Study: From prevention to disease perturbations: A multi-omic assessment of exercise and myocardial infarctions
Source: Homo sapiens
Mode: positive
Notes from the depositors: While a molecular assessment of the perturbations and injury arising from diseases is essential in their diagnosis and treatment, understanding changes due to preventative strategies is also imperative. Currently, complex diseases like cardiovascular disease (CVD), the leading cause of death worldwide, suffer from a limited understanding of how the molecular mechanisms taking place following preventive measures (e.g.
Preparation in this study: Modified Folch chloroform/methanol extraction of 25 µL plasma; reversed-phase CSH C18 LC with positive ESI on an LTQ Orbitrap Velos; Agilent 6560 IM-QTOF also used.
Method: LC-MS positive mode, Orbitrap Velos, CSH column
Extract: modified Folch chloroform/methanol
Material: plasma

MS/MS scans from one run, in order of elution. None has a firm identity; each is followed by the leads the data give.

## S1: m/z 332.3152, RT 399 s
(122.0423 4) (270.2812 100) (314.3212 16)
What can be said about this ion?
Tentative composition C19H42NO3+.

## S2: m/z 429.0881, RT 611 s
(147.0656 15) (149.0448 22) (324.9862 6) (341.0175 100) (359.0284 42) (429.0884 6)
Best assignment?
Likely siloxane background ion.

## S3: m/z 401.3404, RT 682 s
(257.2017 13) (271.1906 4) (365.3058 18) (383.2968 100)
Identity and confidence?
Ion formula C27H45O2+; adduct and structure open. This scan alone may not settle the call. Some main peaks are unassigned, so the spectrum may be mixed.

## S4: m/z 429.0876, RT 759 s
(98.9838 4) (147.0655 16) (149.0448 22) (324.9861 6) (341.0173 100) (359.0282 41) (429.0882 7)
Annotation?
Likely siloxane background ion.

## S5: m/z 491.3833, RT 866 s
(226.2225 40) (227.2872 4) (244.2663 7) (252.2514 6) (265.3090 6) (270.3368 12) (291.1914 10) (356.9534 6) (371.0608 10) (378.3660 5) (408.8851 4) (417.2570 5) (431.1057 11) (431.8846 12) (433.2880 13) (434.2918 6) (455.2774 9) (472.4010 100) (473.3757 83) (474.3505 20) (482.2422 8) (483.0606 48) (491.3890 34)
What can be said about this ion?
Tentative composition C29H51N2O4+. Some main peaks are unassigned, so the spectrum may be mixed.

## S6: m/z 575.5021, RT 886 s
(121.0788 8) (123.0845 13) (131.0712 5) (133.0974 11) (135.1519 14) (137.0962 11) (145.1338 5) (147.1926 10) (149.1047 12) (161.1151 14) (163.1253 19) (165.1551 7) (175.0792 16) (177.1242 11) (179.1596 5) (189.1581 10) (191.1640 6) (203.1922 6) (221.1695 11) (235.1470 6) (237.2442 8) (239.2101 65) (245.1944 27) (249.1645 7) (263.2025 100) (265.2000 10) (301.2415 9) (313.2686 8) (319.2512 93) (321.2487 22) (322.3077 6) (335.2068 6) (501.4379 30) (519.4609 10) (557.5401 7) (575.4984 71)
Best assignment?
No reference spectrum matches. No confident formula. Small ions: 145.1338 C7H17N2O+, 137.0962 C9H13O+, 133.0974 C5H13N2O2+.

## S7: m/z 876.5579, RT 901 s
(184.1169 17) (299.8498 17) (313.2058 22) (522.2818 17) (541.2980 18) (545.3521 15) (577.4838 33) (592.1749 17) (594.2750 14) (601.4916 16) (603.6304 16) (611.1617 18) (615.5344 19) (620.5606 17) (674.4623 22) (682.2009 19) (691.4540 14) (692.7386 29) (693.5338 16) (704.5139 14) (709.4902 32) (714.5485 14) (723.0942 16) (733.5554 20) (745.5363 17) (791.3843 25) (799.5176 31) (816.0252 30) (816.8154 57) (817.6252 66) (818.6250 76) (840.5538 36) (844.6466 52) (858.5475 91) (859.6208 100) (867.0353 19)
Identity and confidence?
Tentative composition C45H83NO13P+. This ion alone may not settle the call.

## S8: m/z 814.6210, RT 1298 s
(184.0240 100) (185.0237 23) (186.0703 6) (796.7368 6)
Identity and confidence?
A weak lead: PC 38:3, C46H86NO8P, [M+H]+. What was isolated is the M+2 isotope of that ion.

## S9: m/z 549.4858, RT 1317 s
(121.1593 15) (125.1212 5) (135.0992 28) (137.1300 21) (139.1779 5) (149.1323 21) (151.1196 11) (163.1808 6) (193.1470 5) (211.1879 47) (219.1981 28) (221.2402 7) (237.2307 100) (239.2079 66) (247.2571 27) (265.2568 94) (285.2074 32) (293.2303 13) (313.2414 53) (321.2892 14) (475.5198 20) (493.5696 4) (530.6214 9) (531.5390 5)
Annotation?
Tentative composition C35H65O4+. Some main peaks are unassigned, so the spectrum may be mixed.

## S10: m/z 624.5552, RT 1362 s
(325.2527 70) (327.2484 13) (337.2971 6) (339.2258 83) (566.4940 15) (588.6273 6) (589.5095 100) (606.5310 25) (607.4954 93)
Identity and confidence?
Tentative composition C38H74NO5+.

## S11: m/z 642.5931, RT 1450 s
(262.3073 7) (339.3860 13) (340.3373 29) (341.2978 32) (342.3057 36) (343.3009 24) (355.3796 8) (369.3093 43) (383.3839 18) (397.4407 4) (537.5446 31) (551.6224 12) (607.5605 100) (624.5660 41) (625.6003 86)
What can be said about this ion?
Tentative composition C39H78NO5+. What was isolated is the M+2 isotope of that ion.

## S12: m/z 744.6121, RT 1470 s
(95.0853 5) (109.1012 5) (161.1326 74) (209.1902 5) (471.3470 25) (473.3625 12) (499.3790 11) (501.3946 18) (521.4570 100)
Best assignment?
Tentative composition C46H82NO6+.
Peak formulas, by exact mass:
521.4570 C33H61O4+
501.3946 C32H53O4+
499.3790 C32H51O4+
473.3625 C30H49O4+
471.3470 C30H47O4+
209.1902 C14H25O+
161.1326 C12H17+
109.1012 C8H13+
95.0853 C7H11+

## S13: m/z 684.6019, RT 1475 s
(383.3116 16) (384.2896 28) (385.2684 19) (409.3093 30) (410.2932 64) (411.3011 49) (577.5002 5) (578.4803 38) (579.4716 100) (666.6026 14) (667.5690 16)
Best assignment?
Tentative composition C41H80NO6+. What was isolated is the M+2 isotope of that ion.

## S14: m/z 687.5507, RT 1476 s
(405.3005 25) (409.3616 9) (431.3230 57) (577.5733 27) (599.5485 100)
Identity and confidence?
Ion formula C41H76NaO6+; adduct and structure open. This scan alone may not settle the call. Some main peaks are unassigned, so the spectrum may be mixed.

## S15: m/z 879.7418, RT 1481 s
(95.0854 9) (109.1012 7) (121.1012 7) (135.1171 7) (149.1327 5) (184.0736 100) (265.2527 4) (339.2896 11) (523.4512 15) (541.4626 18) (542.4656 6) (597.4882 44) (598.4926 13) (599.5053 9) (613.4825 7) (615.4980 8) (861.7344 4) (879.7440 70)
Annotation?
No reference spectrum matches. No confident formula. Small ions: 135.1171 C10H15+, 121.1012 C9H13+, 109.1012 C8H13+, 95.0854 C7H11+.

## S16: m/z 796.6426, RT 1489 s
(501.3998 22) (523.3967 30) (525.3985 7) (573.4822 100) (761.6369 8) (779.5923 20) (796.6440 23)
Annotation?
Tentative composition C50H86NO6+. This scan alone may not settle the call.
